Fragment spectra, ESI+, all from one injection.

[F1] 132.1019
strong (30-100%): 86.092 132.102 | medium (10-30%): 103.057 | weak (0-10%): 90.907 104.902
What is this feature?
The ion is C6H14NO2+. It comes off at 274 s.

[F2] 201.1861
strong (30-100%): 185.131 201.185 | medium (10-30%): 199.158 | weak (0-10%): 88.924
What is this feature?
Best ion formula, uncertain: C12H25O2+. This scan alone may not settle the call. It comes off at 374 s.

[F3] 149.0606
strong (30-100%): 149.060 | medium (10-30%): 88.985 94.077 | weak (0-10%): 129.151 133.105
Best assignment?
Best ion formula, uncertain: C9H9O2+. This scan alone may not settle the call. It comes off at 144 s.

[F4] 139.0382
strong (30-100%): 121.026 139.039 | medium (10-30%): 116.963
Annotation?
Best ion formula, uncertain: C7H7O3+. May be an in-source fragment. It comes off at 90 s.

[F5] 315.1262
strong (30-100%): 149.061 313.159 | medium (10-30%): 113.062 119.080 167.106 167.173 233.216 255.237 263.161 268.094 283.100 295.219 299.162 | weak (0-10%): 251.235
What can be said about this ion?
Neutral losses: CH4O to 283.100. Fragments with one fitting formula: 119.080 C4H11N2O2+. No confident formula. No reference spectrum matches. It comes off at 292 s.

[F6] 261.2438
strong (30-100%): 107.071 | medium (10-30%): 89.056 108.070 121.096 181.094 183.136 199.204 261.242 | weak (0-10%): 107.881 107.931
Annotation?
Likely formula C15H32O3 ([M+H]+, ion C15H33O3+). This scan alone may not settle the call. It comes off at 320 s.
Chance of each structure for C15H32O3 [M+H]+: 2-(2-undecoxyethoxy)ethanol, CCCCCCCCCCCOCCOCCO, p=32%; 2-(2-undecan-2-yloxyethoxy)ethanol, CCCCCCCCCC(C)OCCOCCO, p=3%; something else, p=65%
Peaks: 107.071 C4H11O3+; 199.204 C13H27O+ (C2H6O2 lost); 261.242 C15H33O3+ (precursor)

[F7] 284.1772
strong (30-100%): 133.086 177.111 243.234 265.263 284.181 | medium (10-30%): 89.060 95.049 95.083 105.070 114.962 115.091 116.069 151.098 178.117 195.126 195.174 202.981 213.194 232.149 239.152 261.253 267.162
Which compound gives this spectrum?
Fragments with one fitting formula: 105.070 C8H9+. No confident formula. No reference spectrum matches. It comes off at 126 s.

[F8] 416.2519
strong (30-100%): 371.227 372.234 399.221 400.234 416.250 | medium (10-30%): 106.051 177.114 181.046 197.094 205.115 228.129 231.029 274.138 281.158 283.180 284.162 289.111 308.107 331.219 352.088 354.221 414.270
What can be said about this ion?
Best ion formula, uncertain: C17H38NO10+. This scan alone may not settle the call. It comes off at 166 s.

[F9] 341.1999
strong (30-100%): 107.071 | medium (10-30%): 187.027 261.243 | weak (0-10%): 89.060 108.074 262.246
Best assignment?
Tentatively 2-(2-undecoxyethoxy)ethyl hydrogen sulfate, CCCCCCCCCCCOCCOCCOS(=O)(=O)O or a related isomer (C15H32O6S, [M+H]+). It comes off at 322 s.
Chance of each structure for C15H32O6S [M+H]+: 2-(2-undecoxyethoxy)ethyl hydrogen sulfate, CCCCCCCCCCCOCCOCCOS(=O)(=O)O, p=59%; something else, p=41%
Peaks: 89.060 C4H9O2+; 107.071 C4H11O3+; 187.027 C4H11O6S+; 261.243 C15H33O3+ (SO3 lost)

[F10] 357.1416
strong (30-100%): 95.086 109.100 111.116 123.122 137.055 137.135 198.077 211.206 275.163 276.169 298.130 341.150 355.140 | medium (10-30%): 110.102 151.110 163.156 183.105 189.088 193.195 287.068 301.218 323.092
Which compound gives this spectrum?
Fragments with one fitting formula: 163.156 C6H19N4O+, 111.116 C8H15+, 95.086 C7H11+. No confident formula. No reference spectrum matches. It comes off at 235 s.

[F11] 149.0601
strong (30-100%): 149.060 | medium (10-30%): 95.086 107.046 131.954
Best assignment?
Best ion formula, uncertain: C9H9O2+. It comes off at 57 s.

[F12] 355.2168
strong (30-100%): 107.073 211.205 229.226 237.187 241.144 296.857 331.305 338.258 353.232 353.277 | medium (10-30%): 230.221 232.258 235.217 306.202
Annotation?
Likely CCC(=O)N(c1ccc(F)cc1)C1CCN(CCc2ccccc2)CC1 (C22H27FN2O, [M+H]+). Some main peaks are unassigned, so the spectrum may be mixed. It comes off at 350 s.

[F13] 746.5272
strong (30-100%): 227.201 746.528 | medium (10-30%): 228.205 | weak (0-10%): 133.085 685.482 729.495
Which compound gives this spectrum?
[M+NH4]+ of C36H72O14; probably CCCCCCCCCCCC(=O)OCCOCCOCCOCCOCCOCCOCCOCCOCCOCCOCCOCCO or a near isomer. It comes off at 378 s.
Chance of each structure for C36H72O14 [M+NH4]+: CCCCCCCCCCCC(=O)OCCOCCOCCOCCOCCOCCOCCOCCOCCOCCOCCOCCO, p=71%; something else, p=29%
Peaks: 133.085 C6H13O3+; 227.201 C14H27O2+; 729.495 C36H73O14+ (NH3 lost); 746.528 C36H76NO14+ (precursor)

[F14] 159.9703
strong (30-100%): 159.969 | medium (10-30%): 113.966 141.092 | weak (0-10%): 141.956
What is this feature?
Likely inorganic or metal-containing ion. It comes off at 84 s.

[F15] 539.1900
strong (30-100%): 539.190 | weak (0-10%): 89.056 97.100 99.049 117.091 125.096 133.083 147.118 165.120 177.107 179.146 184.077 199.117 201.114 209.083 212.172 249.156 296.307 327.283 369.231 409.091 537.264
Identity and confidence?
Fragments with one fitting formula: 97.100 C7H13+. No confident formula. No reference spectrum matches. It comes off at 351 s.

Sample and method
Species: Homo sapiens
MS platform: maXis
Study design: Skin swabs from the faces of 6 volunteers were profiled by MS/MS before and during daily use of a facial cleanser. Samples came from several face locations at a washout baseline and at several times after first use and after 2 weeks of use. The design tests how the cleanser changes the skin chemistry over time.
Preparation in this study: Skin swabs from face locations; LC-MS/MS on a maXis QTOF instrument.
Treatment: Colgate facial cleanser
Material: facial skin swab
Time: day 1, 0 hours after first use
Data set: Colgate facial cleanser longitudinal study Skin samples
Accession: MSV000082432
